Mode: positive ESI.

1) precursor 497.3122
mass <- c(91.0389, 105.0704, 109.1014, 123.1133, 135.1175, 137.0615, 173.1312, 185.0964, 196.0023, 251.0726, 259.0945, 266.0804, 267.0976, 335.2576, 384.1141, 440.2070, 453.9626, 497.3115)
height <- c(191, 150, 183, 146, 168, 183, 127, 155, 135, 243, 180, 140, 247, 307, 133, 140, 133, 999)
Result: The ion is C27H45O8+. This scan alone may not settle the call. Retention time: 372 s.

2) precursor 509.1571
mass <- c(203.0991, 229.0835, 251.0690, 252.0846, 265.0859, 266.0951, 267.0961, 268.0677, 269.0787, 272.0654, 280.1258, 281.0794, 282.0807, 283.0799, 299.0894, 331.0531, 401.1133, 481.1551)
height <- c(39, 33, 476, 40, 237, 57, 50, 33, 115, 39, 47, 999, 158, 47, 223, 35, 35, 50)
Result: Reads as metal adduct ion. Retention time: 368 s.

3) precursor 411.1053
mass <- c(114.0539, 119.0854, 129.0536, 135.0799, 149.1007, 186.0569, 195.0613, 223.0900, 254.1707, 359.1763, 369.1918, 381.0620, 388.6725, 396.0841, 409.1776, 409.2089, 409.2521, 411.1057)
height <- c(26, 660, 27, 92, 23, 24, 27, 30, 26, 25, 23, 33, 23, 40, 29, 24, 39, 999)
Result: Tentative composition C20H20NaO8+. Retention time: 360 s.
Peak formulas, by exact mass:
119.0854 C9H11+
129.0536 C6H9O3+
135.0799 C9H11O+
411.1057 precursor

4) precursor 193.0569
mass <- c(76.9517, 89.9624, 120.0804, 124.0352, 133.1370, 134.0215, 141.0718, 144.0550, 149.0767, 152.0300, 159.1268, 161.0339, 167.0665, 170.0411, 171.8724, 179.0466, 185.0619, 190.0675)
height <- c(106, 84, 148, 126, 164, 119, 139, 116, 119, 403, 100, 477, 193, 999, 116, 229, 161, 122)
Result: Low-mass fragments fit 120.0804 C8H10N+. Retention time: 354 s.

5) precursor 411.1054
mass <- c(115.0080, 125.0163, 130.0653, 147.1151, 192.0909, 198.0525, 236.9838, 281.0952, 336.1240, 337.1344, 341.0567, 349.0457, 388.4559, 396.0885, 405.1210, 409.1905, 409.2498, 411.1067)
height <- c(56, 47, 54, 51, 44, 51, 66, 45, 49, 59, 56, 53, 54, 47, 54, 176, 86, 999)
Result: Tentative composition C20H20NaO8+. This scan alone may not settle the call. Retention time: 352 s.

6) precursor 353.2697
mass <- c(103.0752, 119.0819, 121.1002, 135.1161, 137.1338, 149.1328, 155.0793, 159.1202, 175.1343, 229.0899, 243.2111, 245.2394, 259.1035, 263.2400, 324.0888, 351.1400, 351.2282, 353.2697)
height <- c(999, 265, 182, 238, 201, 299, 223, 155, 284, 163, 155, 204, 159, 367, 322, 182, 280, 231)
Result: The ion is C21H37O4+. This scan alone may not settle the call. Some main peaks are unassigned, so the spectrum may be mixed. Retention time: 373 s.

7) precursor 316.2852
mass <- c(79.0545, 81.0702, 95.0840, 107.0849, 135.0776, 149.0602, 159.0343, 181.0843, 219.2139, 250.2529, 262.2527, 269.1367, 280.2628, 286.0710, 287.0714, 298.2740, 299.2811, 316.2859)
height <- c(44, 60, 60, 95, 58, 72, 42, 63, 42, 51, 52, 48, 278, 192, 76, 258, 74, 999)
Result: Tentative composition C18H38NO3+. Retention time: 356 s.

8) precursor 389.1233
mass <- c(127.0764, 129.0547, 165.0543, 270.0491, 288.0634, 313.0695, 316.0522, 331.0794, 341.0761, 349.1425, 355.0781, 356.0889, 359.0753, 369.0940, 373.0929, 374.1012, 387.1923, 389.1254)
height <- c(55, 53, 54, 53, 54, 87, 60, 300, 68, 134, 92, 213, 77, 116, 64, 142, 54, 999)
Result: Low-mass fragments fit 129.0547 C6H9O3+. Retention time: 354 s.

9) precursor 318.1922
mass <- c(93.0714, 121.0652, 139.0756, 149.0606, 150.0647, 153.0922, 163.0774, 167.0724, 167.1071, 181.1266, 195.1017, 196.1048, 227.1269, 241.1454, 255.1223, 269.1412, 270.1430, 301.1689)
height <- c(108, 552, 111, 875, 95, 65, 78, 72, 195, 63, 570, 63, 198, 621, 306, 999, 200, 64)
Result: Tentative composition C15H28NO6+. This scan alone may not settle the call. Retention time: 347 s.

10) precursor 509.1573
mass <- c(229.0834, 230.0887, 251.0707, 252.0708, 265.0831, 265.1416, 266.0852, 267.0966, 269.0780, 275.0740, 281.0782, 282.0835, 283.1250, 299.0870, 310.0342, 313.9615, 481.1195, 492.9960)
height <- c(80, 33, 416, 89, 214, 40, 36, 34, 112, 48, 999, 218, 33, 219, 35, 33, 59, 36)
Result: Reads as metal adduct ion. Retention time: 367 s.

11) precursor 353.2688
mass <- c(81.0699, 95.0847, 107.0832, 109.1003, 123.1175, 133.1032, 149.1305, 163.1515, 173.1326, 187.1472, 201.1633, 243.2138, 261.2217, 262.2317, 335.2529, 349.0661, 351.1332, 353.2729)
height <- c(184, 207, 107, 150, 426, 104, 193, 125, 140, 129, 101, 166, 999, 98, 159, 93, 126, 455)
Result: A weak lead: MG 18:3, C21H36O4, [M+H]+. Retention time: 369 s.
Peak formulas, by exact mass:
81.0699 C6H9+
95.0847 C7H11+
109.1003 C8H13+
123.1175 C9H15+
173.1326 C13H17+
187.1472 C14H19+
261.2217 C18H29O+

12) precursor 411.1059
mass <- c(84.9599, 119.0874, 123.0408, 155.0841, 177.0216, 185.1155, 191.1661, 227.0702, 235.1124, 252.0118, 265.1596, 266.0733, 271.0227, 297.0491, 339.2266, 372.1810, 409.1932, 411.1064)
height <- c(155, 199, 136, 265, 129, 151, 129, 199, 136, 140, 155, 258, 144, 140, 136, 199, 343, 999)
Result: Tentative composition C20H20NaO8+. This scan alone may not settle the call. Some main peaks are unassigned, so the spectrum may be mixed. Retention time: 353 s.

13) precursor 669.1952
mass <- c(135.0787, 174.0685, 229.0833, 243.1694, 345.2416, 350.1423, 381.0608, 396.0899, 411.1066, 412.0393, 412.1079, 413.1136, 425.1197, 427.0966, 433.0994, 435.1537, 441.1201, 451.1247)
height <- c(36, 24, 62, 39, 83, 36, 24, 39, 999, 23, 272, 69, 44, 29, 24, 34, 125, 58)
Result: Tentative composition C34H33N6O5S2+. Retention time: 357 s.

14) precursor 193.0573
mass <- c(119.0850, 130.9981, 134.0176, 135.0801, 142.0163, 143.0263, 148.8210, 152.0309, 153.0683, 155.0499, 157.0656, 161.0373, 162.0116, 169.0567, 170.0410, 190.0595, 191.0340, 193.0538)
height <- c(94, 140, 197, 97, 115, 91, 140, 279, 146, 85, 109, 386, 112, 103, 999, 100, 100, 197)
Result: Unassigned. Retention time: 355 s.

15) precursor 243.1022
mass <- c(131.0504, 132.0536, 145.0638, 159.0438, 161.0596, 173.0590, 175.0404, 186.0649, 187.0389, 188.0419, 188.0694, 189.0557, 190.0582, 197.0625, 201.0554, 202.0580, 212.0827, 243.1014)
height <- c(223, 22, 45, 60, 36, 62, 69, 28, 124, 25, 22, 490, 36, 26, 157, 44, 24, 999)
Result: The ion is C15H15O3+. This scan alone may not settle the call. Retention time: 346 s.

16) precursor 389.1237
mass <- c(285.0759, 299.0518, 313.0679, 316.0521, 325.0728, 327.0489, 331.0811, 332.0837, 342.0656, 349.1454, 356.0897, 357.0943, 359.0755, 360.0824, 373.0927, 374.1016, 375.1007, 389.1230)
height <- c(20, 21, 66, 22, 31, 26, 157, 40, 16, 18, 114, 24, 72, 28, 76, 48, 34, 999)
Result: [M+H]+ of C20H20O8; probably Artemetin, COc1ccc(-c2oc3cc(OC)c(OC)c(O)c3c(=O)c2OC)cc1OC or a near isomer. This scan alone may not settle the call. Retention time: 351 s.
Peak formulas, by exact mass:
285.0759 C16H13O5+
327.0489 C17H11O7+
331.0811 C17H15O7+
356.0897 C19H16O7+•
359.0755 C18H15O8+
360.0824 C18H16O8+•
373.0927 C19H17O8+
389.1230 precursor
Chance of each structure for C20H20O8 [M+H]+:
23% Artemetin, COc1ccc(-c2oc3cc(OC)c(OC)c(O)c3c(=O)c2OC)cc1OC
4% 8-C-Methylquercetagetin 3,6,7,4'-tetramethyl ether, COc1ccc(-c2oc3c(C)c(OC)c(OC)c(O)c3c(=O)c2OC)cc1O
4% Myricetin 3,7,3',4',5'-O-Methylether, COc1cc(O)c2c(=O)c(OC)c(-c3cc(OC)c(OC)c(OC)c3)oc2c1
69% something else

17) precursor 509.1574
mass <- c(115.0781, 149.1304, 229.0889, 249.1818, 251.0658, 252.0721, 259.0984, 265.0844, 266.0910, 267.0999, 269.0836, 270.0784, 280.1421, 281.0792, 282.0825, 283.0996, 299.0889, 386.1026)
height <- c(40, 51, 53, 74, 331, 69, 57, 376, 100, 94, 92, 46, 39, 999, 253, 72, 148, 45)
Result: Reads as metal adduct ion. Retention time: 355 s.

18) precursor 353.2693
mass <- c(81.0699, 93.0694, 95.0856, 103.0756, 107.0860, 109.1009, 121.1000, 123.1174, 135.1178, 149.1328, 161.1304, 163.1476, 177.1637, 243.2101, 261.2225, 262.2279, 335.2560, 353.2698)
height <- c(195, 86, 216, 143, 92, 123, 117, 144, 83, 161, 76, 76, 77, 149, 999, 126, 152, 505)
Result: The ion is C21H37O4+. Retention time: 372 s.

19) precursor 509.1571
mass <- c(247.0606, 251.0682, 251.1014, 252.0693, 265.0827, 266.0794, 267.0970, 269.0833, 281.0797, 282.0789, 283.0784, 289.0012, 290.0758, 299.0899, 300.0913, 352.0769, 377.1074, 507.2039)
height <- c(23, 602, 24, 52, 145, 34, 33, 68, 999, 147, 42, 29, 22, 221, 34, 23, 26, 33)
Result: Ion C29H26NaO7+, likely [M+Na]+ of C29H26O7; structure open. This scan alone may not settle the call. Retention time: 366 s.
Peak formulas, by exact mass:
251.0682 C14H12NaO3+
265.0827 C15H14NaO3+
281.0797 C17H13O4+
283.0784 C11H16NaO7+
299.0899 C15H16NaO5+

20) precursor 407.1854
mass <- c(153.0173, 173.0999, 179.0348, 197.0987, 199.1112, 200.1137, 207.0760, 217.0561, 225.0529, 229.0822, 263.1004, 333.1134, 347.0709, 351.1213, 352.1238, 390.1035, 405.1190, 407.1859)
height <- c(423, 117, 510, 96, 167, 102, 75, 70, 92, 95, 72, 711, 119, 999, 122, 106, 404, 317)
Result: Ion C25H27O5+, likely [M+H]+ of C25H26O5; structure open. Retention time: 368 s.
Peak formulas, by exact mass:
153.0173 C7H5O4+
199.1112 C14H15O+
333.1134 C21H17O4+
351.1213 C21H19O5+
407.1859 precursor
Chance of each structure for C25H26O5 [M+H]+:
33% Mammeisin, CC(C)=CCc1c(O)c(C(=O)CC(C)C)c(O)c2c(-c3ccccc3)cc(=O)oc12
12% Mammea A/BA, CC(C)=CCc1c(O)c(C(=O)CC(C)C)c2oc(=O)cc(-c3ccccc3)c2c1O
8% Mammea A/AB, (-)-, CCC(C)C(=O)c1c(O)c(CC=C(C)C)c2oc(=O)cc(-c3ccccc3)c2c1O
3% Mammea A/BB, (-)-, CCC(C)C(=O)c1c(O)c(CC=C(C)C)c(O)c2c(-c3ccccc3)cc(=O)oc12
44% something else

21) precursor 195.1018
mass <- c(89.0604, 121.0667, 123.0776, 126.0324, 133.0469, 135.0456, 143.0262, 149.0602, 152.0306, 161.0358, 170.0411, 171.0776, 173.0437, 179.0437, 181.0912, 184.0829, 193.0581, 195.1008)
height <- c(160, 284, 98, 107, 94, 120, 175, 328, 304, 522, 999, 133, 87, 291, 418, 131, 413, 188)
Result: Tentative composition C11H15O3+. This scan alone may not settle the call. Some main peaks are unassigned, so the spectrum may be mixed. Retention time: 348 s.

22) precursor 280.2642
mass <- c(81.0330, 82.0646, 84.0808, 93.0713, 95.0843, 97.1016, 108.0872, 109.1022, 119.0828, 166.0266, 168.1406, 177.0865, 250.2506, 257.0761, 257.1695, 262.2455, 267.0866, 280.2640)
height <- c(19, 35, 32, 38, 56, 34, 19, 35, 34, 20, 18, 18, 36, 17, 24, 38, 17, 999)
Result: Tentative composition C18H34NO+. This scan alone may not settle the call. Retention time: 373 s.

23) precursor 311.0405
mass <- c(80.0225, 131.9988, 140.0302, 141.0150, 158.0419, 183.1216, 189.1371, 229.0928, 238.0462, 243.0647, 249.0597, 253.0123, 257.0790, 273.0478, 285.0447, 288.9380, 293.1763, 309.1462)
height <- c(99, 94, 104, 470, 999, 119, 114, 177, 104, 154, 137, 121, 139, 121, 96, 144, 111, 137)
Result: Tentatively Diflubenzuron, O=C(NC(=O)c1c(F)cccc1F)Nc1ccc(Cl)cc1 (C14H9ClF2N2O2, [M+H]+). Likely class: Benzene and substituted derivatives. Retention time: 367 s.
Peak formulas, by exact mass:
140.0302 C7H4F2N+
141.0150 C7H3F2O+
158.0419 C7H6F2NO+
249.0597 C13H9F2NO2+•
Chance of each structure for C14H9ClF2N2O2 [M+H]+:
58% Diflubenzuron, O=C(NC(=O)c1c(F)cccc1F)Nc1ccc(Cl)cc1
42% something else

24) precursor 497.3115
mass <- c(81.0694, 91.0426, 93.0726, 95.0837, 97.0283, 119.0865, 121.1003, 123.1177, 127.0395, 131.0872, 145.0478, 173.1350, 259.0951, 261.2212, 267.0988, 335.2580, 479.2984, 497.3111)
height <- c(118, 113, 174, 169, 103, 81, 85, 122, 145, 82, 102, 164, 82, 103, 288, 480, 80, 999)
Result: Tentative composition C27H45O8+. Retention time: 371 s.
Peak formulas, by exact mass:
81.0694 C6H9+
97.0283 C5H5O2+
121.1003 C9H13+
123.1177 C9H15+
127.0395 C6H7O3+
261.2212 C18H29O+
335.2580 C21H35O3+
479.2984 C27H43O7+
497.3111 precursor

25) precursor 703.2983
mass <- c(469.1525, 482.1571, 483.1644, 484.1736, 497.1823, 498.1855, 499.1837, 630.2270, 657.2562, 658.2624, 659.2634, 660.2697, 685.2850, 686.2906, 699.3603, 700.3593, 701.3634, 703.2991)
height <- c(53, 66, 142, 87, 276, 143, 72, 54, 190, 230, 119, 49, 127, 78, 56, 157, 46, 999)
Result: Tentative formulas, best first: C46H43N2O3S+ 0.29. Precursor loses C2H6O to 657.2562. Retention time: 373 s.

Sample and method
Organism or sample type: Citrus sinensis
MS platform: maXis 4G
Study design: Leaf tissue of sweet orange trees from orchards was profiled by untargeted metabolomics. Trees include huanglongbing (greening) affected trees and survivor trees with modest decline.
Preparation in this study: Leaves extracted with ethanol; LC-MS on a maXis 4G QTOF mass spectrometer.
Method: maXis 4G LC-MS
Extract: ethanol
Material: leaf
Dataset: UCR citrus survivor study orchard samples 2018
Tags: citrus, greening, HLB, leaf, orchard, florida
